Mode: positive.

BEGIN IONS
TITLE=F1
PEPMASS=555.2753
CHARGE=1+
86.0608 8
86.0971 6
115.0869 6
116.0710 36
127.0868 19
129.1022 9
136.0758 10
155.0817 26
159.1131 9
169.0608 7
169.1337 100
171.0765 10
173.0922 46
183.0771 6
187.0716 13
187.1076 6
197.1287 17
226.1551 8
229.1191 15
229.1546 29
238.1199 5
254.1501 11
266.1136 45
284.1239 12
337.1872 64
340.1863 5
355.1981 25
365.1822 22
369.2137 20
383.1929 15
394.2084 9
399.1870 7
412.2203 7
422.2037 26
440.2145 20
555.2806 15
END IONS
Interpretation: Tentative composition C24H39N6O9+. Another ion of the same compound would help confirm this. Observed at 101 s.
Assigned peaks: 555.2806 C24H39N6O9+ (precursor); 440.2145 C19H30N5O7+; 422.2037 C19H28N5O6+; 412.2203 C18H30N5O6+; 399.1870 C17H27N4O7+; 383.1929 C17H27N4O6+; 340.1863 C16H26N3O5+; 284.1239 C12H18N3O5+; 266.1136 C12H16N3O4+; 254.1501 C12H20N3O3+; 238.1199 C11H16N3O3+; 229.1546 C11H21N2O3+; 226.1551 C11H20N3O2+; 197.1287 C10H17N2O2+; 187.1076 C8H15N2O3+; 187.0716 C7H11N2O4+; 183.0771 C8H11N2O3+; 173.0922 C7H13N2O3+; 171.0765 C7H11N2O3+; 169.1337 C9H17N2O+; 169.0608 C7H9N2O3+; 159.1131 C7H15N2O2+; 155.0817 C7H11N2O2+; 136.0758 C8H10NO+; 129.1022 C6H13N2O+; 127.0868 C6H11N2O+; 116.0710 C5H10NO2+; 115.0869 C5H11N2O+; 86.0971 C5H12N+; 86.0608 C4H8NO+

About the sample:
Source: Alteromonas
Mass spectrometer: Q Exactive
Sample: medium: iron-free medium; extract: PPL SPE, acidified to pH 2; genotype: wild type
Data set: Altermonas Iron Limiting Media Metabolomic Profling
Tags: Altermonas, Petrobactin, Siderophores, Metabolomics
